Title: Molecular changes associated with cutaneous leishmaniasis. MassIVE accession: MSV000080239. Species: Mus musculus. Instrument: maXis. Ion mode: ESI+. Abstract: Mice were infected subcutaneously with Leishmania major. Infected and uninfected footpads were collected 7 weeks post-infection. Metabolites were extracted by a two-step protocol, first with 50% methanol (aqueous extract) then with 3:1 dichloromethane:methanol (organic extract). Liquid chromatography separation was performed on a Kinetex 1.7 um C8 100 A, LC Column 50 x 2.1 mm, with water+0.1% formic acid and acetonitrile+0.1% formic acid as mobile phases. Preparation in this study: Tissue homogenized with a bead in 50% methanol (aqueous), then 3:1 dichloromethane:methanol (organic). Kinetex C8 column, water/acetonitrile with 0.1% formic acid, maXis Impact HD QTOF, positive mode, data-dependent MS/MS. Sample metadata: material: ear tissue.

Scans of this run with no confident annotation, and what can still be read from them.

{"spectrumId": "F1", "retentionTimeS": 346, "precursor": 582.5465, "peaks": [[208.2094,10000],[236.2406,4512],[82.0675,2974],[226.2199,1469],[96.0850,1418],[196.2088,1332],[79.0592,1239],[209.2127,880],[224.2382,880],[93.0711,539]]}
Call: Assigned ions: 224.2382 C15H30N+, 93.0711 C7H9+. Ion formula probably C36H72NO4+. Much of the strong signal is not assigned to this ion.

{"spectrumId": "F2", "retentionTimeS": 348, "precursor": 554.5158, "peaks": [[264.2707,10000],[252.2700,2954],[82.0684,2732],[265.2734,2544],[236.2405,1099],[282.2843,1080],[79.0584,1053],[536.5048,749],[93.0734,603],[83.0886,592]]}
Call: Tentatively the lipid Cer 34:1;O3 (C34H67NO4, [M+H]+). This scan alone may not settle the call.

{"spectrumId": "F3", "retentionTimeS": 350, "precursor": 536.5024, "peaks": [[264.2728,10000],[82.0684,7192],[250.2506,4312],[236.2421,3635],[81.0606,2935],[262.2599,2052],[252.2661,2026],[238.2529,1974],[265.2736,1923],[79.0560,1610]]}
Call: Ion formula C34H66NO3+; adduct and structure open. Much of the strong signal is not assigned to this ion.

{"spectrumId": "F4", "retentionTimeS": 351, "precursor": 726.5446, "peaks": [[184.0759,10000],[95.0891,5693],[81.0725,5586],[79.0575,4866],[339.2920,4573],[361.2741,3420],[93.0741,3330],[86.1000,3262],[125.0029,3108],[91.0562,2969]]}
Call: Ion formula C41H77NO7P+; adduct and structure open. This scan alone may not settle the call. Much of the strong signal is not assigned to this ion.

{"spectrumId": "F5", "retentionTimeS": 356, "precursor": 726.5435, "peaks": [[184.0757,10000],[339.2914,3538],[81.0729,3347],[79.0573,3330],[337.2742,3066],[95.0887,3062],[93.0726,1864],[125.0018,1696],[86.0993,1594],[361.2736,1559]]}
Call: Ion formula probably C41H77NO7P+. This scan alone may not settle the call.

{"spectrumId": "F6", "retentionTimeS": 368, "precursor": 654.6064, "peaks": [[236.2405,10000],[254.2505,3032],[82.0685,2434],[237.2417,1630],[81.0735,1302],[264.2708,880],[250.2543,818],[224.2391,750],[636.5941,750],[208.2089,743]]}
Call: Peaks explained: 636.5941 C40H78NO4+, 264.2708 C18H34N+, 250.2543 C17H32N+, 224.2391 C15H30N+. Ion formula probably C40H80NO5+. Much of the strong signal is not assigned to this ion.

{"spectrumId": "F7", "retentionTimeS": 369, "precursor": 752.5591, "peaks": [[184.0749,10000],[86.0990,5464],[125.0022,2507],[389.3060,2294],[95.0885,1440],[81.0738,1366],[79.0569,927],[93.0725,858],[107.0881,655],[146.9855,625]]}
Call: Ion formula probably C43H79NO7P+.

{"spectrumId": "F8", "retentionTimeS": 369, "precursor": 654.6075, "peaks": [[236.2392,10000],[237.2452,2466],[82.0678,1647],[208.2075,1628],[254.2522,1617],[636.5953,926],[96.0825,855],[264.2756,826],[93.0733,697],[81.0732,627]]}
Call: Assigned ions: 636.5953 C40H78NO4+, 236.2392 C16H30N+, 208.2075 C14H26N+. Tentatively the lipid Cer 40:1;O4 (C40H79NO5, [M+H]+).
